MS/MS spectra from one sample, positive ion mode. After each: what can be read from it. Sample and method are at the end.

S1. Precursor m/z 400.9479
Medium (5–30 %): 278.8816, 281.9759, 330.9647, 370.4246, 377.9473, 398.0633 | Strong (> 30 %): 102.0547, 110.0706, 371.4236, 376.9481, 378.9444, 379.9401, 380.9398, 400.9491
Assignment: By mass alone: 110.0706 C5H8N3+, 102.0547 C4H8NO2+. Commonly read as 110.0706 (histidine immonium), though other structures fit. Retention time: 5.9 min.

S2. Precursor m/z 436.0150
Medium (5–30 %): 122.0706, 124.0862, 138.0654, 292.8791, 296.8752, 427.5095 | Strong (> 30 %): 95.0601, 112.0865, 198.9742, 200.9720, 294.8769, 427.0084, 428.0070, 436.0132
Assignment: By mass alone: 122.0706 C6H8N3+, 112.0865 C5H10N3+, 95.0601 C5H7N2+. Retention time: 5.9 min.

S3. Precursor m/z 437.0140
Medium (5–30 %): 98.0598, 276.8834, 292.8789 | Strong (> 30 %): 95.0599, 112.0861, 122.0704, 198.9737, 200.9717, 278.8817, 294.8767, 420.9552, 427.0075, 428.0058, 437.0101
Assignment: By mass alone: 95.0599 C5H7N2+. Retention time: 6.0 min.

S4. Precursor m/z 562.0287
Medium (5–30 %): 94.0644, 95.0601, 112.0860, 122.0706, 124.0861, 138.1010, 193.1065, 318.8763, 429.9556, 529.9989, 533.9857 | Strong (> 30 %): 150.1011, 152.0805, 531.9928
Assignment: By mass alone: 122.0706 C6H8N3+, 95.0601 C5H7N2+, 94.0644 C6H8N+. Retention time: 6.0 min.

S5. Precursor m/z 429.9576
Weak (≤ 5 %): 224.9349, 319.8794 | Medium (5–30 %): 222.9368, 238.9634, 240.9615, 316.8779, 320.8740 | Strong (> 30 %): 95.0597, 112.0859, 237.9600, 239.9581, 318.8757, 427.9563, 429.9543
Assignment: Reads as inorganic or metal-containing ion. Retention time: 6.0 min.

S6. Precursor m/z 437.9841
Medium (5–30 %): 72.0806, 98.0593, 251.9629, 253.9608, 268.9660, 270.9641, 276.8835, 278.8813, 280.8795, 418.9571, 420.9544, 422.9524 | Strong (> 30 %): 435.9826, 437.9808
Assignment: Reads as inorganic or metal-containing ion. Retention time: 6.0 min.

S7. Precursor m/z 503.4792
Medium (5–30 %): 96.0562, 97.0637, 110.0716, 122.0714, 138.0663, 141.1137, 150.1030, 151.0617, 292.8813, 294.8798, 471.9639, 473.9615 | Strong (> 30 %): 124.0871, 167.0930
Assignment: By mass alone: 138.0663 C6H8N3O+, 122.0714 C6H8N3+. Retention time: 6.4 min.

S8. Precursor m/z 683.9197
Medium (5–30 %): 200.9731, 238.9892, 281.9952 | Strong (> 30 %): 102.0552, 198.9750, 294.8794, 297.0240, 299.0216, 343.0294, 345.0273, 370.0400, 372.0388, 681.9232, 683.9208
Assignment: By mass alone: 102.0552 C4H8NO2+. Retention time: 6.6 min.

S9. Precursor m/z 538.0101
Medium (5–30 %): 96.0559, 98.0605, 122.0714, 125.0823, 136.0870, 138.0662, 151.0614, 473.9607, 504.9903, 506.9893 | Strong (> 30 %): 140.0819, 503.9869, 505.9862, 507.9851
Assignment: Losses from the precursor: CH4O to 505.9862. By mass alone: 140.0819 C6H10N3O+, 138.0662 C6H8N3O+, 136.0870 C7H10N3+, 125.0823 C5H9N4+, 122.0714 C6H8N3+, 98.0605 C5H8NO+. Retention time: 6.7 min.

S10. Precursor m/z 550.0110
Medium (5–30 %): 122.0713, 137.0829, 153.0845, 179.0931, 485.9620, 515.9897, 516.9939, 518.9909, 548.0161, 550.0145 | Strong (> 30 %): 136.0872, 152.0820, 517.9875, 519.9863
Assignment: Losses from the precursor: CH4O to 517.9875. By mass alone: 122.0713 C6H8N3+. Retention time: 6.7 min.

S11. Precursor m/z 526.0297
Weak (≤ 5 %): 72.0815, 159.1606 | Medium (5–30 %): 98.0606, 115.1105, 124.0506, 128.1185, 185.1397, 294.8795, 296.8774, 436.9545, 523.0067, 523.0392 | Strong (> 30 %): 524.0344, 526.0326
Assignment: By mass alone: 124.0506 C5H6N3O+, 98.0606 C5H8NO+. Retention time: 6.8 min.

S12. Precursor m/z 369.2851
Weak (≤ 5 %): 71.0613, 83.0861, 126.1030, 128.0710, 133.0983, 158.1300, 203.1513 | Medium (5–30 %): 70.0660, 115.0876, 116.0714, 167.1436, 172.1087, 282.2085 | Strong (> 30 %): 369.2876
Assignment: By mass alone: 167.1436 C11H19O+, 128.0710 C6H10NO2+, 116.0714 C5H10NO2+, 83.0861 C6H11+, 70.0660 C4H8N+. Commonly read as 70.0660 (proline immonium), though other structures fit. Retention time: 6.9 min.

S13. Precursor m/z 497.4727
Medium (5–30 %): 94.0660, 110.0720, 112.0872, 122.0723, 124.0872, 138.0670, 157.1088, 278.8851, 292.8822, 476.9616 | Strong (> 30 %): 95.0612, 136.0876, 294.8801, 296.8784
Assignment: By mass alone: 95.0612 C5H7N2+, 94.0660 C6H8N+. Retention time: 6.9 min.

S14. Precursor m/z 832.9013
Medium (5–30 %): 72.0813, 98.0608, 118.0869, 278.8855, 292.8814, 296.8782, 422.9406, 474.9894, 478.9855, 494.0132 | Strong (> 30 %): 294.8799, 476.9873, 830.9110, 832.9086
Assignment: By mass alone: 118.0869 C5H12NO2+, 98.0608 C5H8NO+, 72.0813 C4H10N+. Retention time: 6.9 min.

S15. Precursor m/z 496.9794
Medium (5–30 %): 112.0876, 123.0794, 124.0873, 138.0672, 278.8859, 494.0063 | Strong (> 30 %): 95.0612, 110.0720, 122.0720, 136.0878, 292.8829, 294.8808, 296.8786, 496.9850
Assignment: By mass alone: 95.0612 C5H7N2+. Retention time: 7.0 min.

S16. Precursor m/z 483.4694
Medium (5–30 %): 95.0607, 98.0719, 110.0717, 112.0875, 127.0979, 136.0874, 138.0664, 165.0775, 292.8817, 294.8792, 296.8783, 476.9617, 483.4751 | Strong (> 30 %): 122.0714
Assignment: By mass alone: 127.0979 C5H11N4+, 122.0714 C6H8N3+, 95.0607 C5H7N2+. Retention time: 7.3 min.

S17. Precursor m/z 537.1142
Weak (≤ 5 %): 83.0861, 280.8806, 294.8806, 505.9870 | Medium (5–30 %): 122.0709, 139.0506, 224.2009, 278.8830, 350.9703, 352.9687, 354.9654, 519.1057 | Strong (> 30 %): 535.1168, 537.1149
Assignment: Losses from the precursor: H2O to 519.1057. By mass alone: 139.0506 C6H7N2O2+, 122.0709 C6H8N3+, 83.0861 C6H11+. Retention time: 7.4 min.

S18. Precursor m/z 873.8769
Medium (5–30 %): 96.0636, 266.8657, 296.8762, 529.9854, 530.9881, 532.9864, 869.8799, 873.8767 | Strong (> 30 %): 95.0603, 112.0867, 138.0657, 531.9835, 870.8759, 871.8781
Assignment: By mass alone: 138.0657 C6H8N3O+, 112.0867 C5H10N3+, 95.0603 C5H7N2+. Retention time: 7.4 min.

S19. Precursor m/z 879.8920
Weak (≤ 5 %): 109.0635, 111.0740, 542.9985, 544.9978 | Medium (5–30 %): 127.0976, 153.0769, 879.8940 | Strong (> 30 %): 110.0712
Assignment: By mass alone: 127.0976 C5H11N4+, 110.0712 C5H8N3+. Commonly read as 110.0712 (histidine immonium), though other structures fit. Retention time: 7.5 min.

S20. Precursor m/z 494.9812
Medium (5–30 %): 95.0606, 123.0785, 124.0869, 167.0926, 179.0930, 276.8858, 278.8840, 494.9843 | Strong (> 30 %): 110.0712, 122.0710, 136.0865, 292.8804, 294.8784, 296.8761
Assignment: By mass alone: 136.0865 C7H10N3+, 124.0869 C6H10N3+, 122.0710 C6H8N3+, 110.0712 C5H8N3+, 95.0606 C5H7N2+. Commonly read as 110.0712 (histidine immonium), though other structures fit. Retention time: 7.5 min.

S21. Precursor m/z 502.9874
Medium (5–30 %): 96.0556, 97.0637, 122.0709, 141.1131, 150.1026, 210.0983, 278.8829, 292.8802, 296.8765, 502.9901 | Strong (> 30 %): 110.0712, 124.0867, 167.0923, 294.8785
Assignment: By mass alone: 150.1026 C8H12N3+, 141.1131 C6H13N4+, 124.0867 C6H10N3+, 122.0709 C6H8N3+, 110.0712 C5H8N3+, 96.0556 C4H6N3+. Commonly read as 110.0712 (histidine immonium), though other structures fit. Retention time: 7.5 min.

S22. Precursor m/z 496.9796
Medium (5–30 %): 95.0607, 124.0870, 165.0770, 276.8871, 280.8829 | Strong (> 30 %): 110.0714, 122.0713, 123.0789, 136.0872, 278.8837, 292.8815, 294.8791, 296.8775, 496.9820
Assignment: By mass alone: 124.0870 C6H10N3+, 122.0713 C6H8N3+, 110.0714 C5H8N3+, 95.0607 C5H7N2+. Commonly read as 110.0714 (histidine immonium), though other structures fit. Retention time: 7.5 min.

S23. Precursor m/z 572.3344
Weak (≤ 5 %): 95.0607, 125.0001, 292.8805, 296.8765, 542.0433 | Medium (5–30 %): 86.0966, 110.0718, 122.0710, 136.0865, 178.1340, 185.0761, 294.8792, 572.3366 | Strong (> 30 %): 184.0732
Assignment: By mass alone: 136.0865 C7H10N3+, 122.0710 C6H8N3+, 86.0966 C5H12N+. Retention time: 7.6 min.

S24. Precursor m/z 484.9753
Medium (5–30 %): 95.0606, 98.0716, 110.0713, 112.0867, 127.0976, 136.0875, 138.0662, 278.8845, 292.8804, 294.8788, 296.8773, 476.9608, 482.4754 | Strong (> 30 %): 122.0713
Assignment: By mass alone: 138.0662 C6H8N3O+, 127.0976 C5H11N4+, 122.0713 C6H8N3+, 112.0867 C5H10N3+, 110.0713 C5H8N3+, 95.0606 C5H7N2+. Commonly read as 110.0713 (histidine immonium), though other structures fit. Retention time: 7.6 min.

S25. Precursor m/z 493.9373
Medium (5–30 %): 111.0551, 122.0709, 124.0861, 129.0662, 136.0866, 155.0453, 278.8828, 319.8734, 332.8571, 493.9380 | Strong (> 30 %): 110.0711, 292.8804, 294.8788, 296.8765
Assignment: By mass alone: 155.0453 C6H7N2O3+, 136.0866 C7H10N3+, 129.0662 C5H9N2O2+, 122.0709 C6H8N3+, 111.0551 C5H7N2O+, 110.0711 C5H8N3+. Commonly read as 110.0711 (histidine immonium), though other structures fit. Retention time: 8.2 min.

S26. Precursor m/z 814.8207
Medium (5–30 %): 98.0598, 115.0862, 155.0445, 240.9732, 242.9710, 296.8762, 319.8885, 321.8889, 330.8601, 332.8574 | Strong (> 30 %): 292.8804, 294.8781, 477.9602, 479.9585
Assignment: By mass alone: 155.0445 C6H7N2O3+, 115.0862 C5H11N2O+. Retention time: 8.3 min.

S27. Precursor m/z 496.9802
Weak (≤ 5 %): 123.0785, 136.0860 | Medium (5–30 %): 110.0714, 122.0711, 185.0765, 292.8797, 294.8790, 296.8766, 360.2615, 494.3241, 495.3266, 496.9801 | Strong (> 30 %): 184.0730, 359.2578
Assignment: By mass alone: 122.0711 C6H8N3+, 110.0714 C5H8N3+. Retention time: 8.7 min.

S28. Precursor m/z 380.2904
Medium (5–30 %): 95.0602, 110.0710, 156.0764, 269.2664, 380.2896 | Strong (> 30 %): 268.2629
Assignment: Ion formula probably C21H38N3O3+. Retention time: 8.8 min.
Annotated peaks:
  380.2896 C21H38N3O3+ (precursor)
  268.2629 C17H34NO+ loss of C4H4N2O2
  156.0764 C6H10N3O2+
  110.0710 C5H8N3+
  95.0602 C5H7N2+

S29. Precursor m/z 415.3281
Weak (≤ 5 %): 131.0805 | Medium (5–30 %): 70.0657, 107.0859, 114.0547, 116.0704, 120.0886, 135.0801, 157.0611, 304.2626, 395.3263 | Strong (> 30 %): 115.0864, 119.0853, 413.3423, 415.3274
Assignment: By mass alone: 157.0611 C6H9N2O3+, 119.0853 C9H11+, 116.0704 C5H10NO2+, 115.0864 C5H11N2O+, 114.0547 C5H8NO2+, 107.0859 C8H11+, 70.0657 C4H8N+. Retention time: 8.8 min.

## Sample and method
Source: Verongula (sponge)
Study design: Marine sponges of many genera from several tropical locations were profiled by LC-MS/MS to study bromotyrosine alkaloids and their link to the microbiome. The design is observational, comparing sponge genera, with technical replicate injections per specimen.
Method: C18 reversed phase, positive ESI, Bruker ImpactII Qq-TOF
Setting: Florida Keys
Material: frozen sponge tissue
Extract: dichloromethane-methanol (1:1)
Dataset: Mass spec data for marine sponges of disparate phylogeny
